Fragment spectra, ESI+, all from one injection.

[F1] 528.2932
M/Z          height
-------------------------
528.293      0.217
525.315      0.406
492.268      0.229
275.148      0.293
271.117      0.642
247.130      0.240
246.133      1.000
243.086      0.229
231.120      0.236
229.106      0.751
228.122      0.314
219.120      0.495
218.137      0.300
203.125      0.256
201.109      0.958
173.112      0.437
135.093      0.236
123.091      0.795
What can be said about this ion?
Fragments with one fitting formula: 123.091 C7H11N2+. No formula scored well. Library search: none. RT = 321 s

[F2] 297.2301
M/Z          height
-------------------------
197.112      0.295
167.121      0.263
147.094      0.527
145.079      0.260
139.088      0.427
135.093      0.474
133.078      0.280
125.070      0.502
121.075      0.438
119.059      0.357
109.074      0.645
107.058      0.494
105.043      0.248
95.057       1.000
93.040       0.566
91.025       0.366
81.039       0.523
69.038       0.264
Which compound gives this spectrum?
Fragments with one fitting formula: 121.075 C7H9N2+. No formula scored well. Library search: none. RT = 321 s

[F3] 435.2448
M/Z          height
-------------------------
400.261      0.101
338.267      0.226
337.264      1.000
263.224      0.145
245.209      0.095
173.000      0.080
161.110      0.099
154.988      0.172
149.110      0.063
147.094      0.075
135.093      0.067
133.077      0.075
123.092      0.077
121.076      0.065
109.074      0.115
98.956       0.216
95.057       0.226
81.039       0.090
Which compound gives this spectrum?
Fragments with one fitting formula: 123.092 C7H11N2+, 121.076 C7H9N2+. No formula scored well. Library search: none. RT = 302 s

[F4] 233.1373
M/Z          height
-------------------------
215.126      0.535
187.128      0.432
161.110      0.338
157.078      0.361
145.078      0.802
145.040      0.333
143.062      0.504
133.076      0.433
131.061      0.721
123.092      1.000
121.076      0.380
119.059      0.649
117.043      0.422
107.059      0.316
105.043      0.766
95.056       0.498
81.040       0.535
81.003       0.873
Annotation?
Mass differences fit H2O to 215.126. Fragments with one fitting formula: 123.092 C7H11N2+, 121.076 C7H9N2+. No formula scored well. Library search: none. RT = 316 s

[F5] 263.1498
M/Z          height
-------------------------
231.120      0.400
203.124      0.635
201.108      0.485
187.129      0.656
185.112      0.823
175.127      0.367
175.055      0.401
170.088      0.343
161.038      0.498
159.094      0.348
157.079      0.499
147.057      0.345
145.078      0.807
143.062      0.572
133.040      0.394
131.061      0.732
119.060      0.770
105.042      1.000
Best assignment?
Best ion formula, uncertain: C12H23O6+. The call may need more than this one scan. Some main peaks are unassigned, so the spectrum may be mixed. RT = 305 s

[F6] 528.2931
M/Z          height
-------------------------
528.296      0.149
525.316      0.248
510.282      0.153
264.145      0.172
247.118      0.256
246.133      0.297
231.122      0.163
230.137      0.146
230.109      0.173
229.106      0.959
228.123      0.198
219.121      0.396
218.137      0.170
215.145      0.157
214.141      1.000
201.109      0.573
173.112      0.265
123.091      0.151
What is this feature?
Mass differences fit H2O to 510.282. Fragments with one fitting formula: 123.091 C7H11N2+. No formula scored well. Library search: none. RT = 313 s

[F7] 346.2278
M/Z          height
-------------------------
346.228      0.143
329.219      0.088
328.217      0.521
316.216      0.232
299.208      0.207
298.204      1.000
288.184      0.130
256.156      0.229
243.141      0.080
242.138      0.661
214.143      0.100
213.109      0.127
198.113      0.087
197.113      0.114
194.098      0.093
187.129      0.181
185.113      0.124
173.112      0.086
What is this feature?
Mass differences fit H2O to 328.217, CH2O to 316.216. No formula scored well. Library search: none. RT = 302 s

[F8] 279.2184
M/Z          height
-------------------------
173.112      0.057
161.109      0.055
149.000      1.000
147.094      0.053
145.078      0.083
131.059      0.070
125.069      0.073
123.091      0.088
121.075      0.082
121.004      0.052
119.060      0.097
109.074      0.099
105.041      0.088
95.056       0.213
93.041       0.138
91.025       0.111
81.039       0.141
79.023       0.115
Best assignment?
Fragments with one fitting formula: 123.091 C7H11N2+, 119.060 C7H7N2+. No formula scored well. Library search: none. RT = 321 s

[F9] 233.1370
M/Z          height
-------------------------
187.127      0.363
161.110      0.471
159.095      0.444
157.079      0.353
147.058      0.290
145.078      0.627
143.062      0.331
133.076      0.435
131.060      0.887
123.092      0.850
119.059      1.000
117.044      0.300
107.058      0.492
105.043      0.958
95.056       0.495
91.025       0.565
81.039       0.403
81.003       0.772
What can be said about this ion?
Fragments with one fitting formula: 123.092 C7H11N2+. No formula scored well. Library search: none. RT = 311 s

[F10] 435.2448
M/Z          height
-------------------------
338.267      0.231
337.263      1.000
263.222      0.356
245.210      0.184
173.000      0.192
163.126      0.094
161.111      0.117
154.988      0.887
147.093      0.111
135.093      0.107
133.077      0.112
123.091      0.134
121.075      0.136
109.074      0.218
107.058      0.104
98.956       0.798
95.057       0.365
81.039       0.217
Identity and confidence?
Fragments with one fitting formula: 123.091 C7H11N2+, 121.075 C7H9N2+. No formula scored well. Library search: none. RT = 304 s

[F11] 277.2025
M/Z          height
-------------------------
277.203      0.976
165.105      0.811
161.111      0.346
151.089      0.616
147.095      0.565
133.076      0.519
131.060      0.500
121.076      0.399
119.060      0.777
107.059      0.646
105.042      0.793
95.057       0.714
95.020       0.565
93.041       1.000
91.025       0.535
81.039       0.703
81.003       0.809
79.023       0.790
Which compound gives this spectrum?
Fragments with one fitting formula: 133.076 C8H9N2+, 131.060 C8H7N2+, 121.076 C7H9N2+, 119.060 C7H7N2+. No formula scored well. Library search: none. RT = 311 s

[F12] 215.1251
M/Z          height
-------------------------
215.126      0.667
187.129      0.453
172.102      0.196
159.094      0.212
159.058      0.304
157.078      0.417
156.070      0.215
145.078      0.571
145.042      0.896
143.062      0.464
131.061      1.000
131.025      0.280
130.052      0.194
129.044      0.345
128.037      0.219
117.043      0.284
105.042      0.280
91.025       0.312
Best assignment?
Mass differences fit CO to 187.129. No formula scored well. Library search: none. RT = 307 s

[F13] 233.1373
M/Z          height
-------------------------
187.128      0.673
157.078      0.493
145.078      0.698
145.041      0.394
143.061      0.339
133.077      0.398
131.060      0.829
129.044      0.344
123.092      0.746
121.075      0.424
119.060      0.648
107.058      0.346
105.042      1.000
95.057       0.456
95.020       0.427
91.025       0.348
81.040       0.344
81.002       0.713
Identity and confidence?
Fragments with one fitting formula: 123.092 C7H11N2+, 119.060 C7H7N2+. No formula scored well. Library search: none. RT = 314 s

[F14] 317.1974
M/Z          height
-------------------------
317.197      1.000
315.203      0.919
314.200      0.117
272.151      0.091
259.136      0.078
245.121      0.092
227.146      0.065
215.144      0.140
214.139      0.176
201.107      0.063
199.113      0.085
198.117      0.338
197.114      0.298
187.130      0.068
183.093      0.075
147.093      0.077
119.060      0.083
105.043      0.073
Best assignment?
Fragments with one fitting formula: 119.060 C7H7N2+. No formula scored well. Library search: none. RT = 313 s

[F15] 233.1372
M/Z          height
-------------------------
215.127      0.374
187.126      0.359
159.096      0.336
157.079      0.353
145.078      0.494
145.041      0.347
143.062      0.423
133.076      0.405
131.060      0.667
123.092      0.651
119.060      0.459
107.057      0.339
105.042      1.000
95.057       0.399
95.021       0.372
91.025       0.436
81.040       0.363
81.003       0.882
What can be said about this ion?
Mass differences fit H2O to 215.127. Fragments with one fitting formula: 131.060 C8H7N2+, 123.092 C7H11N2+, 119.060 C7H7N2+. No formula scored well. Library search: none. RT = 317 s

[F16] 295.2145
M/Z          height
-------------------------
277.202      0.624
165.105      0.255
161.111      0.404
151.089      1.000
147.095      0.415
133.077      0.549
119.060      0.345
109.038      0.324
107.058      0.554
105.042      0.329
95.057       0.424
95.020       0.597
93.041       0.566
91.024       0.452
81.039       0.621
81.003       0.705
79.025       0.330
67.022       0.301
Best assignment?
Mass differences fit H2O to 277.202. Fragments with one fitting formula: 119.060 C7H7N2+. No formula scored well. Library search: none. RT = 316 s

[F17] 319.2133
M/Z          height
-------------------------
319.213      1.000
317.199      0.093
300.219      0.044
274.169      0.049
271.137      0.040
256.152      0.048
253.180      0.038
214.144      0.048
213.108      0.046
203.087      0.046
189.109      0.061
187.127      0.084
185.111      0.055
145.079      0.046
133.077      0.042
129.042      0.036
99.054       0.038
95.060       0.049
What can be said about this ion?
Fragments with one fitting formula: 95.060 C5H7N2+. No formula scored well. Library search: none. RT = 319 s

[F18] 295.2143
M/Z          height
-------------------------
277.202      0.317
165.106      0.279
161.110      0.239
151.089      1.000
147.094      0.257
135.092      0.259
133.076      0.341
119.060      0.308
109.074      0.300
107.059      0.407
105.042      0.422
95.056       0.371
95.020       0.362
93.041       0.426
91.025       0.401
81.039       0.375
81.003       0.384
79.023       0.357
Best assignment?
Mass differences fit H2O to 277.202. Fragments with one fitting formula: 135.092 C8H11N2+, 133.076 C8H9N2+, 119.060 C7H7N2+. No formula scored well. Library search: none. RT = 311 s

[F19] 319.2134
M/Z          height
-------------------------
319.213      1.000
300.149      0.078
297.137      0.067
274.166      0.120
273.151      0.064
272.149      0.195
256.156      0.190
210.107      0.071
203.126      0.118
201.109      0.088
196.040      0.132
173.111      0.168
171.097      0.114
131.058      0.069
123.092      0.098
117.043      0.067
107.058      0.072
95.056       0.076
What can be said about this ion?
Fragments with one fitting formula: 123.092 C7H11N2+. No formula scored well. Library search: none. RT = 320 s

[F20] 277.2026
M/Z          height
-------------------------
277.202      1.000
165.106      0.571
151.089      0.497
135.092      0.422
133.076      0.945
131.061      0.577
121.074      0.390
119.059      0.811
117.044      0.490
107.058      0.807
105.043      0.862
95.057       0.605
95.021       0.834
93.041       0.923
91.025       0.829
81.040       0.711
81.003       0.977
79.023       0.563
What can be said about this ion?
Fragments with one fitting formula: 133.076 C8H9N2+, 117.044 C7H5N2+. No formula scored well. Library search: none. RT = 313 s

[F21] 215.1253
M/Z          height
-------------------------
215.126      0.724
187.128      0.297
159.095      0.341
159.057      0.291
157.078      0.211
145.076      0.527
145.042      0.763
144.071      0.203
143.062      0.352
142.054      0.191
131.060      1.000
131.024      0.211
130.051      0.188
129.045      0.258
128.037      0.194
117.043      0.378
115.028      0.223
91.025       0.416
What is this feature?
No formula scored well. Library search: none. RT = 317 s

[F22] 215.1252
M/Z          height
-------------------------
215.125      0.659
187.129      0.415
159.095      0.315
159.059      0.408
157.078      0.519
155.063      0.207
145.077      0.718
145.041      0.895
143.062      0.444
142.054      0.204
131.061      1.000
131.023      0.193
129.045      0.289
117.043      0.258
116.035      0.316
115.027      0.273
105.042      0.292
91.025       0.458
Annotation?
No formula scored well. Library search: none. RT = 309 s

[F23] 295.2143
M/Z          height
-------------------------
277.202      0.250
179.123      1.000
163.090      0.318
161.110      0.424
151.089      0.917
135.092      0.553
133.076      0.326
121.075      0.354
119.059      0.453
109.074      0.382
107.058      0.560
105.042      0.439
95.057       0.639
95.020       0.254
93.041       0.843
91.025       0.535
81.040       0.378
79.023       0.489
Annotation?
Fragments with one fitting formula: 133.076 C8H9N2+, 121.075 C7H9N2+. No formula scored well. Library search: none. RT = 309 s

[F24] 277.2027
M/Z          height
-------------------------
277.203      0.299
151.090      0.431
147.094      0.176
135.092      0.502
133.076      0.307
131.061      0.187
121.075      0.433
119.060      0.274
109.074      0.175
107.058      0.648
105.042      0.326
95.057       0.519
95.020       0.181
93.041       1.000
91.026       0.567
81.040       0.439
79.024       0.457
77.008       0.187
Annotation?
Fragments with one fitting formula: 133.076 C8H9N2+, 119.060 C7H7N2+. No formula scored well. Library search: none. RT = 310 s

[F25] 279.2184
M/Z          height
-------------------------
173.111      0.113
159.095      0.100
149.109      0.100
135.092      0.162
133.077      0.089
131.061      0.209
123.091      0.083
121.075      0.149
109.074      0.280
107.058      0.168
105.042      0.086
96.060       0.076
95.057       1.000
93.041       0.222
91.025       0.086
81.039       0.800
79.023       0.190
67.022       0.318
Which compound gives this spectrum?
Fragments with one fitting formula: 135.092 C8H11N2+, 123.091 C7H11N2+. No formula scored well. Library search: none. RT = 303 s

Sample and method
Species: Russula americana or rhodocephala
Instrument: impact HD
Study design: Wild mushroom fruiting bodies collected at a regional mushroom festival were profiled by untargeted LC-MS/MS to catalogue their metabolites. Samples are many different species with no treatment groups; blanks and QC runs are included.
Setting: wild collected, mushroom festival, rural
Material: mushroom fruiting body tissue
Extract: methanol
Dataset: Mount Pisgah Mushrooms 2019 Samples
Keywords: Mushrooms, Mount Pisgah
MassIVE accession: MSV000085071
